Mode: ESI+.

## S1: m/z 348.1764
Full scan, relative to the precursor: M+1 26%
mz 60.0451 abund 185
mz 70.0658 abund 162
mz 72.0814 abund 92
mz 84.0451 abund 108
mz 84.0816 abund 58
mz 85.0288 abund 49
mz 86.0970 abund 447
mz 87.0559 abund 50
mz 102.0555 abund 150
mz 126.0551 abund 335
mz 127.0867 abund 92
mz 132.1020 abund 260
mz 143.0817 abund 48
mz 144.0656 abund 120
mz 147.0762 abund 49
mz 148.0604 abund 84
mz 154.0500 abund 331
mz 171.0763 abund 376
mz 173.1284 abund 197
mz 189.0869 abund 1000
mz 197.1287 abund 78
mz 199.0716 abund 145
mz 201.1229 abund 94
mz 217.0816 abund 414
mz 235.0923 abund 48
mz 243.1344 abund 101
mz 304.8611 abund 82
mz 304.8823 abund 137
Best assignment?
[M+H]+ of C14H25N3O7; a weak lead is Ser-Glu-Ile, CCC(C)C(NC(=O)C(CCC(=O)O)NC(=O)C(N)CO)C(=O)O or something close to it. Confidence 0.51. Eluted at 5.8 min. CE 35.
Peak formulas, by exact mass: 243.1344: C11H19N2O4+ | 235.0923: C8H15N2O6+ | 217.0816: C8H13N2O5+ | 199.0716: C8H11N2O4+ | 197.1287: C10H17N2O2+ | 189.0869: C7H13N2O4+ | 173.1284: C8H17N2O2+ | 171.0763: C7H11N2O3+ | 154.0500: C7H8NO3+ | 148.0604: C5H10NO4+ | 147.0762: C5H11N2O3+ | 144.0656: C6H10NO3+ | 143.0817: C6H11N2O2+ | 132.1020: C6H14NO2+ | 127.0867: C6H11N2O+ | 126.0551: C6H8NO2+ | 102.0555: C4H8NO2+ | 87.0559: C3H7N2O+ | 86.0970: C5H12N+ | 85.0288: C4H5O2+ | 84.0816: C5H10N+ | 84.0451: C4H6NO+ | 72.0814: C4H10N+ | 70.0658: C4H8N+ | 60.0451: C2H6NO+
Structure candidates for C14H25N3O7 [M+H]+, most likely first: Ser-Glu-Leu, CC(C)CC(NC(=O)C(CCC(=O)O)NC(=O)C(N)CO)C(=O)O (24%) | Ser-Glu-Ile, CCC(C)C(NC(=O)C(CCC(=O)O)NC(=O)C(N)CO)C(=O)O (7%) | something else (69%)

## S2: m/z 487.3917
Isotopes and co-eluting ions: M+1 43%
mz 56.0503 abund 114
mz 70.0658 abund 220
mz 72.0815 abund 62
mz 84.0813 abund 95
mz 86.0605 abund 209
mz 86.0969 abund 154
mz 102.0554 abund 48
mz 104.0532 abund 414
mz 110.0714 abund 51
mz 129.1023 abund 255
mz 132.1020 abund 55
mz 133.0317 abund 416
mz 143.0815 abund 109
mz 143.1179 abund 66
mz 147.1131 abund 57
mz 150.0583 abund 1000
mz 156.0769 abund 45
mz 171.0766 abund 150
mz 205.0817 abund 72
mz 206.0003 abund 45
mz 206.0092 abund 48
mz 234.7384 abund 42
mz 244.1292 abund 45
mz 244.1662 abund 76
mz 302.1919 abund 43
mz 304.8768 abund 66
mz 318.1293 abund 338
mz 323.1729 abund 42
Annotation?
Formula candidates: C27H55N2O3S+ (76% of fragment height). Small ions: 171.0766 C7H11N2O3+, 147.1131 C6H15N2O2+, 143.1179 C7H15N2O+, 143.0815 C6H11N2O2+, 132.1020 C6H14NO2+, 129.1023 C6H13N2O+, 110.0714 C5H8N3+, 86.0969 C5H12N+, 86.0605 C4H8NO+, 84.0813 C5H10N+, 72.0815 C4H10N+, 70.0658 C4H8N+. Possible markers: 86.0969 (leucine or isoleucine immonium), 70.0658 (proline immonium). Eluted at 5.8 min. CE 35.

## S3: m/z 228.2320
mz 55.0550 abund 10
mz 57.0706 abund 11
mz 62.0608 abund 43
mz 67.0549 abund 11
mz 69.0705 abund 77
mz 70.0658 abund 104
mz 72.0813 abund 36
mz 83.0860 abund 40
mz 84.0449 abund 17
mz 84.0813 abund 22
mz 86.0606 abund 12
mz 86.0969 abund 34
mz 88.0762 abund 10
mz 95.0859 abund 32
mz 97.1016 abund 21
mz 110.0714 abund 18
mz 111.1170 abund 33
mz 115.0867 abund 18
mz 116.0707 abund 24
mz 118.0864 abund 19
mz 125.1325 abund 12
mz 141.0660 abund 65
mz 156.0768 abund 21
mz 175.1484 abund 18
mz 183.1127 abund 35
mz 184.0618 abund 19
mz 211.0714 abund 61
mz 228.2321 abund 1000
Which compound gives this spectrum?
Ion C14H30NO+, likely [M+H]+ of C14H29NO; structure open. Confidence 0.78. Eluted at 5.8 min. CE 35.
Peak formulas, by exact mass: 228.2321: precursor | 125.1325: C9H17+ | 111.1170: C8H15+ | 97.1016: C7H13+ | 95.0859: C7H11+ | 88.0762: C4H10NO+ | 86.0969: C5H12N+ | 86.0606: C4H8NO+ | 84.0813: C5H10N+ | 83.0860: C6H11+ | 72.0813: C4H10N+ | 70.0658: C4H8N+ | 69.0705: C5H9+ | 67.0549: C5H7+ | 62.0608: C2H8NO+ | 57.0706: C4H9+ | 55.0550: C4H7+
Structure candidates for C14H29NO [M+H]+, most likely first: 2-(dodec-1-enylamino)ethanol, CCCCCCCCCCC=CNCCO (11%) | 2-(cyclododecylamino)ethanol, OCCNC1CCCCCCCCCCC1 (8%) | something else (81%)

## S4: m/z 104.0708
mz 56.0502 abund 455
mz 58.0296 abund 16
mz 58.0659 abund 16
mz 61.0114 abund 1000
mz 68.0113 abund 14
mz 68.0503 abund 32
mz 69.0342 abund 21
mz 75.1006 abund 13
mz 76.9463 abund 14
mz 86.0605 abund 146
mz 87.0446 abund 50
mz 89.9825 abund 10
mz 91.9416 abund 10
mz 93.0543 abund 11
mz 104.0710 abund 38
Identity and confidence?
Ion C4H10NO2+, likely [M+H]+ of C4H9NO2; structure open. Much of the strong signal is not assigned to this ion. The spectrum may be mixed. Eluted at 5.8 min. CE 35.

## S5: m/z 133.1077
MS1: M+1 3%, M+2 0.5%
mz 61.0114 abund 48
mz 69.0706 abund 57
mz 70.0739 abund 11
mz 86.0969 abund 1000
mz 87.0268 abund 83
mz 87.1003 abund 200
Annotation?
No confident match or formula. Eluted at 5.8 min. CE 35.

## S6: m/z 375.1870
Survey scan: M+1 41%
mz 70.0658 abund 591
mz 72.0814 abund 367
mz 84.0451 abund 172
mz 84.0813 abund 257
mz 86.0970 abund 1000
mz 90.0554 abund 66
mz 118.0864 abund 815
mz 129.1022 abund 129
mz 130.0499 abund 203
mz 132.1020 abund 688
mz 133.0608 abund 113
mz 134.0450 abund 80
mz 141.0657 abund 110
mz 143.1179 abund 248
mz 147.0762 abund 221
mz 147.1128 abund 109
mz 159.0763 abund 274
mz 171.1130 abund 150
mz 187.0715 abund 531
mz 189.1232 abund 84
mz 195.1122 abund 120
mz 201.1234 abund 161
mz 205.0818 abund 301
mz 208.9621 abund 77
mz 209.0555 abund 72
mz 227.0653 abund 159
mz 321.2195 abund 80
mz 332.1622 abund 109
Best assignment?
Small ions: 171.1130 C8H15N2O2+, 159.0763 C6H11N2O3+, 147.1128 C6H15N2O2+, 147.0762 C5H11N2O3+, 143.1179 C7H15N2O+, 141.0657 C6H9N2O2+, 132.1020 C6H14NO2+, 130.0499 C5H8NO3+, 129.1022 C6H13N2O+, 118.0864 C5H12NO2+, 90.0554 C3H8NO2+, 86.0970 C5H12N+, 84.0813 C5H10N+, 84.0451 C4H6NO+, 72.0814 C4H10N+, 70.0658 C4H8N+. Possible markers: 86.0970 (leucine or isoleucine immonium), 84.0813 (lysine or pipecolate immonium), 84.0451 (glutamate or glutamine fragment). Eluted at 5.8 min. CE 35.

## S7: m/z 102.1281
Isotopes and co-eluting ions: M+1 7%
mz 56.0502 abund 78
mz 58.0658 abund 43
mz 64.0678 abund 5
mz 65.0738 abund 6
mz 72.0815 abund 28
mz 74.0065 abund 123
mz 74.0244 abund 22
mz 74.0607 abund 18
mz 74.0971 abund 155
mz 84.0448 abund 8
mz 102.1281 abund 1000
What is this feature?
[M+H]+ of C6H15N, probably Triethylamine, CCN(CC)CC. Eluted at 5.8 min. CE 35.

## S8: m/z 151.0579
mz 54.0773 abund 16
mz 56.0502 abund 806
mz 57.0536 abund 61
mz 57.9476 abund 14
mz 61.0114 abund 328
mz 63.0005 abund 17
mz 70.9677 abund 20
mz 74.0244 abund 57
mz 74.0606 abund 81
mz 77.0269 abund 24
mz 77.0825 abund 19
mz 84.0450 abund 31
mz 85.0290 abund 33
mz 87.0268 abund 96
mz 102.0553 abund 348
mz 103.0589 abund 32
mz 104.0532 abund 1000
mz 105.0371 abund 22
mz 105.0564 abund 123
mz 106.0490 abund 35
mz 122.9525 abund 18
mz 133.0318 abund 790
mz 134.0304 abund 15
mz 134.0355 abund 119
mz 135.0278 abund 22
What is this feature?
Small ions: 74.0606 C3H8NO+, 74.0244 C2H4NO2+, 56.0502 C3H6N+. The spectrum may be mixed. Eluted at 5.8 min. CE 35.

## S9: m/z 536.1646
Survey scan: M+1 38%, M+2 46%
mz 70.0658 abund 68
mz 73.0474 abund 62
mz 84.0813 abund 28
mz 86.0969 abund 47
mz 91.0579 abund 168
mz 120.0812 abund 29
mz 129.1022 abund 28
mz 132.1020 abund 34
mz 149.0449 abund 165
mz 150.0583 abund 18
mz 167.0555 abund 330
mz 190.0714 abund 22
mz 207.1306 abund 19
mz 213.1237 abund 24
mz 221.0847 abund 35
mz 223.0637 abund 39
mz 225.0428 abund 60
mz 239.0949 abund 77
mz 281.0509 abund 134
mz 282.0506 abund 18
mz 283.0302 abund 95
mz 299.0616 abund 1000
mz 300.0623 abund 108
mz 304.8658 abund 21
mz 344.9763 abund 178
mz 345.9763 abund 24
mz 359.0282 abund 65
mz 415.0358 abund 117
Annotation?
Small ions: 149.0449 C5H9O5+, 70.0658 C4H8N+. Eluted at 5.8 min. CE 35.

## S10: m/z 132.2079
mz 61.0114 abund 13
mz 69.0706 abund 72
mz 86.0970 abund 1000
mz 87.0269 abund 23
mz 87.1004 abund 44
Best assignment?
Not annotated. The spectrum may be mixed. Eluted at 5.8 min. CE 35.

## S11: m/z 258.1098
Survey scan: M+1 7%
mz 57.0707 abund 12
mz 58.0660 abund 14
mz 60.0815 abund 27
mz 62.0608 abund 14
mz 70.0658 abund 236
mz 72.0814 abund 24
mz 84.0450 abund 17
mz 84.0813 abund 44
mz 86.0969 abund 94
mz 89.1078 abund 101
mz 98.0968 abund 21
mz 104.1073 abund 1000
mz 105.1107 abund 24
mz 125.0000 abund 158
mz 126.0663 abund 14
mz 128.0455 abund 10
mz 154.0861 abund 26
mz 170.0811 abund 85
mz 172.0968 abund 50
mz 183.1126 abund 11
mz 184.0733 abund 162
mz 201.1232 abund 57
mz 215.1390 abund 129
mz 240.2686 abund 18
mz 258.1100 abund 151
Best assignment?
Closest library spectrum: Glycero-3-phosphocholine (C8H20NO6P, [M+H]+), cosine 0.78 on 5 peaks; too weak to name it. Formula candidates: C8H21NO6P+ (74% of fragment height). The first would be C8H20NO6P as [M+H]+. Assuming C8H21NO6P+: main product ions: 184.0733 C5H15NO4P+, 172.0968 C8H14NO3+, 170.0811 C8H12NO3+, 125.0000 C2H6O4P+, 104.1073 C5H14NO+, 86.0969 C5H12N+, 84.0813 C5H10N+, 70.0658 C4H8N+. Eluted at 5.9 min. CE 35.

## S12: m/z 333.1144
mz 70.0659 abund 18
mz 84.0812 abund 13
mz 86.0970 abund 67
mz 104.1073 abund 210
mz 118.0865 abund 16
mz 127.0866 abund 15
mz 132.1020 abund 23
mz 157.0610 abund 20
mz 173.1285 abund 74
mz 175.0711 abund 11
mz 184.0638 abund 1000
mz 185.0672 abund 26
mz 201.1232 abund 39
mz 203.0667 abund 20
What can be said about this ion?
Formula candidates: C12H22N4O3PS+ (100% of fragment height). Small ions: 104.1073 C5H14NO+, 86.0970 C5H12N+. Possible markers: 104.1073 (choline). Eluted at 5.9 min. CE 35.

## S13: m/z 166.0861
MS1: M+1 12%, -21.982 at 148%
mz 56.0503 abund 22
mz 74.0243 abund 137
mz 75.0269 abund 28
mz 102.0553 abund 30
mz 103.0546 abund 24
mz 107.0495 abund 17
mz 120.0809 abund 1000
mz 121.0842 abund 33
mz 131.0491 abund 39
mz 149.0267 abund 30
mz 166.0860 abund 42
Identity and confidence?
[M+H]+ of C9H11NO2; a weak lead is Phenylalanine, NC(Cc1ccccc1)C(=O)O or something close to it. Class: Carboxylic acids and derivatives. Confidence 0.50. Eluted at 5.9 min. CE 35.
Peak formulas, by exact mass: 166.0860: precursor | 120.0809: C8H10N+ | 74.0243: C2H4NO2+
Structure candidates for C9H11NO2 [M+H]+, most likely first: Phenylalanine, NC(Cc1ccccc1)C(=O)O (45%) | something else (55%)

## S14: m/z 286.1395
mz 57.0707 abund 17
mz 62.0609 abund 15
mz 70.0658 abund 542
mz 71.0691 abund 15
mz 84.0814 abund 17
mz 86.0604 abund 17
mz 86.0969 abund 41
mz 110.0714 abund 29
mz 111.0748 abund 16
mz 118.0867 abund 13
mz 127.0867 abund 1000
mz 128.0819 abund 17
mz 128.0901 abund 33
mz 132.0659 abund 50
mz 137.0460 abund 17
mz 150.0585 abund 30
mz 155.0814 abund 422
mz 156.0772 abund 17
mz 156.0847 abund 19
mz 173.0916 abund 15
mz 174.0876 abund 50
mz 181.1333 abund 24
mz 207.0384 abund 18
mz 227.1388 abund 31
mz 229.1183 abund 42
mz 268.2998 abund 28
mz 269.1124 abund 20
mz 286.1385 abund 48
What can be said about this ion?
[M+H]+ of C12H19N3O5; a weak lead is Glycyl-prolyl-hydroxyproline, NCC(=O)N1CCCC1C(=O)N1CC(O)CC1C(=O)O or something close to it. Class: Carboxylic acids and derivatives. Confidence 0.69. Eluted at 5.9 min. CE 35.
Peak formulas, by exact mass: 286.1385: precursor | 229.1183: C10H17N2O4+ | 174.0876: C6H12N3O3+ | 155.0814: C7H11N2O2+ | 132.0659: C5H10NO3+ | 127.0867: C6H11N2O+ | 86.0969: C5H12N+ | 70.0658: C4H8N+
Structure candidates for C12H19N3O5 [M+H]+, most likely first: Glycyl-prolyl-hydroxyproline, NCC(=O)N1CCCC1C(=O)N1CC(O)CC1C(=O)O (69%) | Gly-Pro-Hyp, NCC(=O)N1CCCC1C(=O)N1CCC(O)C1C(=O)O (3%) | something else (28%)

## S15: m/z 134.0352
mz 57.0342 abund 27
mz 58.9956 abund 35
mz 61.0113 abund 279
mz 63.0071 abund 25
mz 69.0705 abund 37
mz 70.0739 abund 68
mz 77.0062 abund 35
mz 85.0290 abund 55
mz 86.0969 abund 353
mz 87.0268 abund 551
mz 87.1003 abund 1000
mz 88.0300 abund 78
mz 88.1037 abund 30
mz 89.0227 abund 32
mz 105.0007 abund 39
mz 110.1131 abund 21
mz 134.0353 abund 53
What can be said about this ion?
Small ions: 85.0290 C4H5O2+. The spectrum may be mixed. Eluted at 5.9 min. CE 35.

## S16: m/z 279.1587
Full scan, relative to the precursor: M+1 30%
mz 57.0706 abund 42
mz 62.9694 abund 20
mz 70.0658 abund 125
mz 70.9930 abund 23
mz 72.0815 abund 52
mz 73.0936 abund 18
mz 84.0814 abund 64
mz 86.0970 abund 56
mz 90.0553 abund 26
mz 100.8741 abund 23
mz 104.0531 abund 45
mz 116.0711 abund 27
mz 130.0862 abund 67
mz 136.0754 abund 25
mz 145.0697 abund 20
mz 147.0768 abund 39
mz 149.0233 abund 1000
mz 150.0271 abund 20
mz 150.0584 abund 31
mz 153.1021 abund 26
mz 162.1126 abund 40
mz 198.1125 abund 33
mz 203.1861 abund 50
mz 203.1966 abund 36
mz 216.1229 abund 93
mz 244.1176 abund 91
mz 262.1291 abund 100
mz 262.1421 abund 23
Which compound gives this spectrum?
Small ions: 130.0862 C6H12NO2+, 86.0970 C5H12N+, 84.0814 C5H10N+, 72.0815 C4H10N+, 70.0658 C4H8N+. Eluted at 5.9 min. CE 35.

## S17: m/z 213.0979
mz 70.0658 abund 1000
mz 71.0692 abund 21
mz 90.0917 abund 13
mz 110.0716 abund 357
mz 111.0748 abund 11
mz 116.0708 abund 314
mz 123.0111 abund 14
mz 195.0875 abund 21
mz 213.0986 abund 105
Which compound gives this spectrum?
Best ion formula, uncertain: C7H18NO4S+. The selected precursor is its M+1 isotope peak. Confidence 0.78. The spectrum may be mixed. Eluted at 5.9 min. CE 35.

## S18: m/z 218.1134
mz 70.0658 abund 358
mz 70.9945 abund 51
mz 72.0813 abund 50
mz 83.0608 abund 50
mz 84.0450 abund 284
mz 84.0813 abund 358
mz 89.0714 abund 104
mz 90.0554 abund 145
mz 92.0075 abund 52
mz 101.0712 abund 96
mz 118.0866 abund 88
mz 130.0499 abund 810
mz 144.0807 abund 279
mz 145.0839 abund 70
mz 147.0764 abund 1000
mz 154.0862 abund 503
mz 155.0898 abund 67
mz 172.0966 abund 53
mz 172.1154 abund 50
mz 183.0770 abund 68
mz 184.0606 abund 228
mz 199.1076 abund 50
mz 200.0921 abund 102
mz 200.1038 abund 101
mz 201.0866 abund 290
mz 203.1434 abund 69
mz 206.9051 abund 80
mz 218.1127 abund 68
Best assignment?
[M+H]+ of C8H15N3O4; a weak lead is Alanyl-l-glutamine, CC(N)C(=O)NC(CCC(N)=O)C(=O)O or something close to it. Class: Carboxylic acids and derivatives. Confidence 0.55. Eluted at 5.9 min. CE 35.
Peak formulas, by exact mass: 218.1127: precursor | 201.0866: C8H13N2O4+ | 200.1038: C8H14N3O3+ | 183.0770: C8H11N2O3+ | 147.0764: C5H11N2O3+ | 130.0499: C5H8NO3+ | 118.0866: C5H12NO2+ | 101.0712: C4H9N2O+ | 90.0554: C3H8NO2+ | 89.0714: C3H9N2O+ | 84.0813: C5H10N+ | 84.0450: C4H6NO+ | 83.0608: C4H7N2+ | 72.0813: C4H10N+ | 70.0658: C4H8N+
Structure candidates for C8H15N3O4 [M+H]+, most likely first: Alanyl-l-glutamine, CC(N)C(=O)NC(CCC(N)=O)C(=O)O (55%) | something else (45%)

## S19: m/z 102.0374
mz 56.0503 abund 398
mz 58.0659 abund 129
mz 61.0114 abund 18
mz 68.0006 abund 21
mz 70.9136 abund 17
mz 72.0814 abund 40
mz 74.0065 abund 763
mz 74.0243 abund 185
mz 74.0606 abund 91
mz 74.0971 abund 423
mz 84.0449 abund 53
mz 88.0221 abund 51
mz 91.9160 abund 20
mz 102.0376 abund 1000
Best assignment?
Mass differences fit C2H4 to 74.0065. Small ions: 56.0503 C3H6N+. The spectrum may be mixed. Eluted at 5.9 min. CE 35.

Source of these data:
Species: Bacteroides fragilis
Mass spectrometer: Thermo Q-Exactive HF
Material: microbial cells
Time: 24 h
Strain: ATCC 25285
Method: HILIC-HRMS
Treatment: 13C-labelled inulin tracer
Title: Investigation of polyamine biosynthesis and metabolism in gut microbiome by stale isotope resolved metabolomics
